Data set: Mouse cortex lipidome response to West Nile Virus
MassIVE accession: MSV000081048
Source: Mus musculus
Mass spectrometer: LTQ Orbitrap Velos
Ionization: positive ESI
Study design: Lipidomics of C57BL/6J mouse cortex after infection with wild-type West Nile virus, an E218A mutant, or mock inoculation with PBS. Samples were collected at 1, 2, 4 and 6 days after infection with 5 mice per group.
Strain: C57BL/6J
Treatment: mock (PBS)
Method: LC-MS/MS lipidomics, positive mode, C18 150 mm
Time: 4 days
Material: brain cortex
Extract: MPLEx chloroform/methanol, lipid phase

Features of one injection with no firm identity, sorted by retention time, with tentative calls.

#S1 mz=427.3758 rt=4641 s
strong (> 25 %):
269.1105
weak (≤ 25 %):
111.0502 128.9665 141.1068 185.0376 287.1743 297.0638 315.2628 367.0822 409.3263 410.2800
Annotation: The ion is C26H51O4+. A better scan would help confirm this. Much of the strong signal is not assigned to this ion.

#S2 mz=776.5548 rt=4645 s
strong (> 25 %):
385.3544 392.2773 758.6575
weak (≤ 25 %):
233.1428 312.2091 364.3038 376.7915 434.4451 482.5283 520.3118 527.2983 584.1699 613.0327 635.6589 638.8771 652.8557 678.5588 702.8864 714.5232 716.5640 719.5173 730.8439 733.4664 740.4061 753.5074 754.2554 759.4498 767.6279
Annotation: Tentatively the lipid PE 40:5 (C45H80NO8P, [M+H-H2O]+). Estimated probability 0.58.

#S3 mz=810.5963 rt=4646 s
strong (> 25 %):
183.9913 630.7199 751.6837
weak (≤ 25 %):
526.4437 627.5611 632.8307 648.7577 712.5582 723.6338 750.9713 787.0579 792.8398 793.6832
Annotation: Ion formula probably C46H85NO8P+. Much of the strong signal is not assigned to this ion.

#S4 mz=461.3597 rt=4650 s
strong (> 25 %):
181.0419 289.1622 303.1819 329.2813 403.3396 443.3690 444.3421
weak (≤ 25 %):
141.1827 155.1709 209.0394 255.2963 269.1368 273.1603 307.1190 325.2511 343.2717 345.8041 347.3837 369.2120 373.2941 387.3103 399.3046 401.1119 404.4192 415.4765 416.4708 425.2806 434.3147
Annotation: Ion formula probably C29H49O4+. A better scan would help confirm this. Much of the strong signal is not assigned to this ion.

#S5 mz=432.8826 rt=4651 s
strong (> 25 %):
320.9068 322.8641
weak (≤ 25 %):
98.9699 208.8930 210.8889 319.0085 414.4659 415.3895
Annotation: Likely inorganic or metal-containing ion. A better scan would help confirm this. Estimated probability 0.78.

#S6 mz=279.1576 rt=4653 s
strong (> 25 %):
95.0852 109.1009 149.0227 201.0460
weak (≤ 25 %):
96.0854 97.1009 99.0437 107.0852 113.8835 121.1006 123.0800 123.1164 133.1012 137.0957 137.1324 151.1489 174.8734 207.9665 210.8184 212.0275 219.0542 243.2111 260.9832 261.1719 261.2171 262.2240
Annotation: Assigned ions: 149.0227 C8H5O3+, 109.1009 C8H13+. Likely formula C16H22O4 ([M+H]+, ion C16H23O4+). Class: Benzene and substituted derivatives. Estimated probability 0.95.
Possible structures for C16H22O4 [M+H]+ (probability): Dibutyl phthalate, CCCCOC(=O)c1ccccc1C(=O)OCCCC, p=0.30 | Diisobutyl phthalate, CC(C)COC(=O)c1ccccc1C(=O)OCC(C)C, p=0.07 | something else, p=0.63

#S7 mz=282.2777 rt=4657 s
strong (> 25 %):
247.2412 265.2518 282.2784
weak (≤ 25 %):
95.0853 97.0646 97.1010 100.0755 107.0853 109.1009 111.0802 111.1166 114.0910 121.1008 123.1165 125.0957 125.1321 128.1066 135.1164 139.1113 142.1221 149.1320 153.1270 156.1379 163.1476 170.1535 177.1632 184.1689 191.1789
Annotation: Neutral losses: NH3 to 265.2518, H2O + NH3 to 247.2412. Assigned ions: 265.2518 C18H33O+, 247.2412 C18H31+, 97.1010 C7H13+. Tentatively the lipid FA 18:1 amide (C18H35NO, [M+H]+). Estimated probability 0.50.

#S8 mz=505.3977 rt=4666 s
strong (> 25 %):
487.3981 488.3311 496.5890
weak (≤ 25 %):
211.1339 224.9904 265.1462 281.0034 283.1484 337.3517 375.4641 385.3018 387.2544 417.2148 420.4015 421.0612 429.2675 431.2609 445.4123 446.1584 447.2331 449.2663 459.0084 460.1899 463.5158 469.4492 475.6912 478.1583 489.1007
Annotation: Ion formula probably C30H53N2O4+. A better scan would help confirm this. Much of the strong signal is not assigned to this ion.

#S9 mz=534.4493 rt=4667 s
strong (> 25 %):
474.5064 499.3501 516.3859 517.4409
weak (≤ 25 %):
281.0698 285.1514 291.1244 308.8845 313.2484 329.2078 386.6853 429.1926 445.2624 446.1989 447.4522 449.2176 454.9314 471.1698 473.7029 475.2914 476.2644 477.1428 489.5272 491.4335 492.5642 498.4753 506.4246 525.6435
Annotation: Ion formula probably C33H60NO4+. Much of the strong signal is not assigned to this ion.

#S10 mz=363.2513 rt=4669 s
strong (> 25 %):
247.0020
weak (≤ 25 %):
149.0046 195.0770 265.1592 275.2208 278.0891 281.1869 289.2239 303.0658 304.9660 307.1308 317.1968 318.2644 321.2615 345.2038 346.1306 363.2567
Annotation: Ion formula probably C22H35O4+. A better scan would help confirm this. Much of the strong signal is not assigned to this ion.

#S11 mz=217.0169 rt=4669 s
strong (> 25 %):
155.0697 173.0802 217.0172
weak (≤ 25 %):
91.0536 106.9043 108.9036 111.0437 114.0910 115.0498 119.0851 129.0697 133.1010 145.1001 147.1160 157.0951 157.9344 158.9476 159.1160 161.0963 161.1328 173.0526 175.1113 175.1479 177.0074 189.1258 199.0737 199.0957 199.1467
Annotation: By mass alone: 111.0437 C6H7O2+.

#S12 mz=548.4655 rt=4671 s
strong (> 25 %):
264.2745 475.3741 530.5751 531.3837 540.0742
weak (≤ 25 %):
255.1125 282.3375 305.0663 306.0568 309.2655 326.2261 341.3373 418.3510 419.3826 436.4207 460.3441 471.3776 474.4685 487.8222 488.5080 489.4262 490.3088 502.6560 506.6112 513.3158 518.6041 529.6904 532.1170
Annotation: The ion is C34H62NO4+. A better scan would help confirm this. Much of the strong signal is not assigned to this ion.

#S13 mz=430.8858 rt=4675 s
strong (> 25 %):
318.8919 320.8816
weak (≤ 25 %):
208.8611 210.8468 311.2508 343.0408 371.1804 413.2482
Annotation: Likely inorganic or metal-containing ion. Estimated probability 0.65.

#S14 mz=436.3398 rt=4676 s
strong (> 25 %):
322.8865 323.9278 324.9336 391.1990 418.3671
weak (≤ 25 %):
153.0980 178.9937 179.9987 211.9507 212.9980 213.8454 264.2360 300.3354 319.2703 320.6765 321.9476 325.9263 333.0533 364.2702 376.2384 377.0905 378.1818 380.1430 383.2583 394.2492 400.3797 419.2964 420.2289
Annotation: Ion formula probably C26H46NO4+. Much of the strong signal is not assigned to this ion.

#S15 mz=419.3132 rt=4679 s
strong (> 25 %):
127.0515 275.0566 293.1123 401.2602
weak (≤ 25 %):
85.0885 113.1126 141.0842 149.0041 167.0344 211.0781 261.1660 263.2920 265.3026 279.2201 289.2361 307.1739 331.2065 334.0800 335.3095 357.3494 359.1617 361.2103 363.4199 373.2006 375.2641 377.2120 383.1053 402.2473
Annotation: Ion formula probably C26H43O4+. A better scan would help confirm this. Much of the strong signal is not assigned to this ion.
